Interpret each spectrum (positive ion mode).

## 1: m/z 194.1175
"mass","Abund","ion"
"58.067","8",""
"58.078","2",""
"77.040","7",""
"107.050","27",""
"135.044","83","C8H7O2+ (loss of C3H9N)"
"194.117","100","precursor"
ID: Best ion formula, uncertain: C11H16NO2+. This spectrum alone may not be enough to confirm it. Confidence 0.77. Retention time: 1.2 min.

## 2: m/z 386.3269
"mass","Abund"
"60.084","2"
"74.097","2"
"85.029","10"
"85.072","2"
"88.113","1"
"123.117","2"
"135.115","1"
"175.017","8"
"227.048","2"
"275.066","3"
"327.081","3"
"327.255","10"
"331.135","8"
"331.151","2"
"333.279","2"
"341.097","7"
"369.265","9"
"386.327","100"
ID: Best ion formula, uncertain: C22H44NO4+. Retention time: 1.3 min.

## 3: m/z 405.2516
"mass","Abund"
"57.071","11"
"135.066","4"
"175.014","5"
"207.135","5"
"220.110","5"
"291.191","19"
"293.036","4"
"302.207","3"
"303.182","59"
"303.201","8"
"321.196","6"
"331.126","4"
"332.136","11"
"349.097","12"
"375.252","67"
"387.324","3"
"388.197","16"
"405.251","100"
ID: Best ion formula, uncertain: C21H33N4O4+. This scan alone may not settle the call. Retention time: 1.3 min.

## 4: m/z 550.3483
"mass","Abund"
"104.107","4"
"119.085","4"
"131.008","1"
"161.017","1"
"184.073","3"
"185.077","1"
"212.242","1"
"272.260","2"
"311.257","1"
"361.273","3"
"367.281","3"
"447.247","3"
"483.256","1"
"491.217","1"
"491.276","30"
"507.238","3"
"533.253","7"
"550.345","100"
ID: Neutral losses: C3H9N to 491.276. Fragments with one fitting formula: 119.085 C9H11+, 104.107 C5H14NO+. Retention time: 1.3 min.

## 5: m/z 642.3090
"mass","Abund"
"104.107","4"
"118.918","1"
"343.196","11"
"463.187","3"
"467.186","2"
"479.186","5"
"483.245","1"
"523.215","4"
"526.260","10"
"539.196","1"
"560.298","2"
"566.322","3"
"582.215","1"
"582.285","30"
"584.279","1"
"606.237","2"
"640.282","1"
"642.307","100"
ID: Neutral losses: C2H4O2 to 582.285. Fragments with one fitting formula: 104.107 C5H14NO+. Retention time: 1.3 min.

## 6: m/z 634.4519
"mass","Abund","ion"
"89.060","1","C4H9O2+"
"104.108","1",""
"133.086","3","C6H13O3+"
"177.112","2","C8H17O4+"
"191.106","1","C12H15O2+"
"245.187","1",""
"247.203","1",""
"291.233","3",""
"335.257","1","C21H35O3+"
"491.281","2",""
"559.306","1",""
"560.308","1",""
"566.326","2",""
"574.245","2",""
"574.280","1",""
"575.226","2",""
"617.427","13","C33H61O10+ (loss of NH3)"
"634.454","100","precursor"
ID: [M+NH4]+ of C33H60O10; best candidate, uncertain: Nonoxynol-9, CCCCCCCCCc1ccc(OCCOCCOCCOCCOCCOCCOCCOCCOCCO)cc1. Likely class: Phenol ethers. Confidence 0.61. Retention time: 1.3 min.
Structure candidates for C33H60O10 [M+NH4]+, most likely first: Nonoxynol-9, CCCCCCCCCc1ccc(OCCOCCOCCOCCOCCOCCOCCOCCOCCO)cc1 (61%); CCC(C)CCC(CC)c1ccc(OCCOCCOCCOCCOCCOCCOCCOCCOCCO)cc1 (7%); CCC(C)CC(C)(CC)c1ccc(OCCOCCOCCOCCOCCOCCOCCOCCOCCO)cc1 (6%); CCCCCCC(C)(C)c1ccc(OCCOCCOCCOCCOCCOCCOCCOCCOCCO)cc1 (4%); something else (22%)

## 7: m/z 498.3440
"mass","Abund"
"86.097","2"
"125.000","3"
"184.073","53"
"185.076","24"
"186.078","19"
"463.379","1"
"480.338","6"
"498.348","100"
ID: Best ion formula, uncertain: C24H51NO7P+. What was isolated is the M+2 isotope of that ion. Confidence 0.62. Retention time: 1.5 min.

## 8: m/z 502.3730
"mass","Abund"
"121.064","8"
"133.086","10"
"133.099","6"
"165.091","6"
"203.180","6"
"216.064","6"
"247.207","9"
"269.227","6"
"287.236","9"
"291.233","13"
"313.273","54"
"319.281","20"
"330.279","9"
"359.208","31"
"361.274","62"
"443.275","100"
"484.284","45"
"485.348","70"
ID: Best ion formula, uncertain: C27H52NO7+. Retention time: 1.5 min.

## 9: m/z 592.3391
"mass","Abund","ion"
"104.108","5","C5H14NO+"
"146.980","2",""
"387.288","3",""
"409.273","2",""
"459.252","3",""
"475.223","1",""
"518.323","6",""
"533.264","45","C27H43NaO7P+ (loss of C3H9N)"
"534.297","5",""
"557.453","2",""
"592.337","100","precursor"
ID: Tentatively the lipid LPC 22:5 (C30H52NO7P, [M+Na]+). Confidence 0.51. Retention time: 1.6 min.

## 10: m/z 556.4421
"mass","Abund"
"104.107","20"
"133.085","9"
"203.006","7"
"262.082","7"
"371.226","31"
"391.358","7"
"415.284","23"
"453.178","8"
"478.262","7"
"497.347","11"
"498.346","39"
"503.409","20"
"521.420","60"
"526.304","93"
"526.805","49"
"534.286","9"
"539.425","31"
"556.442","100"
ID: The ion is C28H62NO9+. This scan alone may not settle the call. Much of the strong signal is not assigned to this ion. Retention time: 1.6 min.

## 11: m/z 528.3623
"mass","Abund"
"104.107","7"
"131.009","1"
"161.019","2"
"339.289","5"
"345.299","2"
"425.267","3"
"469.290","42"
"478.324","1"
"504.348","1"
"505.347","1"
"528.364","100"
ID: Neutral losses: C3H9N to 469.290. Fragments with one fitting formula: 104.107 C5H14NO+. Often a marker: 104.107 (choline); isomers are possible. Retention time: 1.9 min.

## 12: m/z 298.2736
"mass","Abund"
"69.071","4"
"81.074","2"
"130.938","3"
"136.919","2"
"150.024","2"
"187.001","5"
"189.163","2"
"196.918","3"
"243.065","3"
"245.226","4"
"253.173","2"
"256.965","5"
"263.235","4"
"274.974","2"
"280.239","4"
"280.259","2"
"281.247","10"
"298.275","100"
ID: The ion is C18H36NO2+. Retention time: 1.9 min.

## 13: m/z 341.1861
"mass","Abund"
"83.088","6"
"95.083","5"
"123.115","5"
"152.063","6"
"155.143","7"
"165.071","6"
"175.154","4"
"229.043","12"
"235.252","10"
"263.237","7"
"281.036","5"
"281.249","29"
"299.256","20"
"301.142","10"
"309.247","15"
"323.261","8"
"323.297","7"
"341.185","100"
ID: Fragments with one fitting formula: 155.143 C10H19O+. Retention time: 1.9 min.

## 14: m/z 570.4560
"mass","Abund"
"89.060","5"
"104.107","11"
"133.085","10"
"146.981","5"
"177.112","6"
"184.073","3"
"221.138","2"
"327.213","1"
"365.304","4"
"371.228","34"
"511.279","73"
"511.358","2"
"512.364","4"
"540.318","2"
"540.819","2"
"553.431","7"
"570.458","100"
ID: Likely formula C29H60O9 ([M+NH4]+, ion C29H64NO9+). Retention time: 1.9 min.

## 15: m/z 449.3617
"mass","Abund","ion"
"123.118","2","C9H15+"
"147.119","2",""
"189.161","2",""
"279.230","4","C18H31O2+ (loss of C10H18O2)"
"287.238","3","C20H31O+ (loss of C8H18O3)"
"319.221","3",""
"385.341","3",""
"389.198","9",""
"389.339","11","C26H45O2+ (loss of C2H4O2)"
"390.268","4",""
"393.089","4",""
"395.338","3",""
"403.359","17","C27H47O2+ (loss of CH2O2)"
"413.310","3",""
"413.342","29","C28H45O2+ (loss of 2 H2O)"
"414.299","3",""
"431.352","40","C28H47O3+ (loss of H2O)"
"449.362","100","precursor"
ID: The ion is C28H49O4+. This scan alone may not settle the call. Confidence 0.93. Retention time: 2.0 min.

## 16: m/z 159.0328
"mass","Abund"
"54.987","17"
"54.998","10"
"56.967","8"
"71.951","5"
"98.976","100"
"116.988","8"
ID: Reads as inorganic or metal-containing ion. Confidence 0.80. Retention time: 2.0 min.

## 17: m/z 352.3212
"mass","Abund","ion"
"55.058","3",""
"57.071","3","C4H9+"
"74.097","29",""
"81.070","7","C6H9+"
"123.079","4","C8H11O+"
"123.115","10",""
"135.117","5","C10H15+"
"159.115","4",""
"161.130","3",""
"179.144","4",""
"181.158","4","C12H21O+ (loss of C10H21NO)"
"257.227","6","C19H29+ (loss of C3H13NO2)"
"299.274","5","C22H35+ (loss of 2 H2O + NH3)"
"307.293","9",""
"317.248","3",""
"335.219","5",""
"335.295","75","C22H39O2+ (loss of NH3)"
"352.322","100","precursor"
ID: The ion is C22H42NO2+. This scan alone may not settle the call. Confidence 0.91. Retention time: 2.0 min.

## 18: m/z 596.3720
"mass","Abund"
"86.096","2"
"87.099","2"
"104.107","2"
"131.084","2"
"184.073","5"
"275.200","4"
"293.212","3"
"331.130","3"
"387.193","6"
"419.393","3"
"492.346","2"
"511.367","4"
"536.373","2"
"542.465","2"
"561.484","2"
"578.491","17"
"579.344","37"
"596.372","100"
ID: Neutral losses: NH3 to 579.344. Fragments with one fitting formula: 104.107 C5H14NO+, 86.096 C5H12N+. Retention time: 2.0 min.

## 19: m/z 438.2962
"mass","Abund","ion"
"89.061","4",""
"133.086","8",""
"155.011","3","C3H8O5P+"
"177.111","2",""
"195.122","2",""
"239.148","32",""
"266.284","33","C18H36N+ (loss of C3H9O6P)"
"284.295","17","C18H38NO+ (loss of C3H7O5P)"
"364.258","4",""
"378.260","1",""
"385.305","1",""
"386.322","1",""
"395.257","2","C19H40O6P+ (loss of C2H5N)"
"403.331","2",""
"420.286","13","C21H43NO5P+ (loss of H2O)"
"420.357","2",""
"421.353","17",""
"438.299","100","precursor"
ID: Best ion formula, uncertain: C21H45NO6P+. Confidence 0.53. Retention time: 2.1 min.

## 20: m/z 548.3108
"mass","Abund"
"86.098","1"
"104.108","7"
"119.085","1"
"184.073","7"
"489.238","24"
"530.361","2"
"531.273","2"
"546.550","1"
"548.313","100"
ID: Neutral losses: C3H9N to 489.238. Fragments with one fitting formula: 104.108 C5H14NO+. Often a marker: 104.108 (choline); isomers are possible. Retention time: 2.1 min.

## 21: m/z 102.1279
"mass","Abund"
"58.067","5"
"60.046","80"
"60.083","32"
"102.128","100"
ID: Best ion formula, uncertain: C6H16N+. Retention time: 2.1 min.

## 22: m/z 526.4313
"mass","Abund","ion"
"57.071","1","C4H9+"
"71.087","1",""
"89.059","5",""
"133.086","9",""
"177.110","4",""
"184.073","1",""
"195.137","1","C12H19O2+"
"221.136","1",""
"265.166","1",""
"283.175","2","C12H27O7+"
"309.189","1",""
"315.293","2",""
"327.200","22","C14H31O8+ (loss of C13H29N)"
"466.343","1",""
"491.400","1",""
"509.404","23","C27H57O8+ (loss of NH3)"
"524.750","1",""
"526.430","100","precursor"
ID: Likely formula C27H56O8 ([M+NH4]+, ion C27H60NO8+). Likely class: Organooxygen compounds. Confidence 0.89. Retention time: 2.1 min.

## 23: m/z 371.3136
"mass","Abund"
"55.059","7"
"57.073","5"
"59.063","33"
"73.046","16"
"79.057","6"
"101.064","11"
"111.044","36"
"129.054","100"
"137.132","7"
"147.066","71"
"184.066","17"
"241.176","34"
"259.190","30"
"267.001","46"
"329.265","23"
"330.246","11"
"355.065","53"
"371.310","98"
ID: Likely formula C22H42O4 ([M+H]+, ion C22H43O4+). Retention time: 2.1 min.

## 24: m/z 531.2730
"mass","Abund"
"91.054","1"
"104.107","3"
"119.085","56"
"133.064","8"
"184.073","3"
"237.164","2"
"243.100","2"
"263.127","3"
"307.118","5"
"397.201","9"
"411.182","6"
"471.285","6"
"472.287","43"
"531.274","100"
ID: Fragments with one fitting formula: 119.085 C9H11+, 104.107 C5H14NO+. Retention time: 2.1 min.

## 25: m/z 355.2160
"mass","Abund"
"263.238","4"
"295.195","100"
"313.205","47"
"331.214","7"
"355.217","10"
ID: Neutral losses: C2H2O to 313.205, C2H4O2 to 295.195. Ranked ion formulas (unconfirmed): C17H31N4O2S+ 0.08. Retention time: 2.2 min.

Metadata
Organism: Homo sapiens
Preparation in this study: Serum lipid extraction.
Clinical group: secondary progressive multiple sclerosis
Method: LC-QTOF positive mode
Material: serum
Title: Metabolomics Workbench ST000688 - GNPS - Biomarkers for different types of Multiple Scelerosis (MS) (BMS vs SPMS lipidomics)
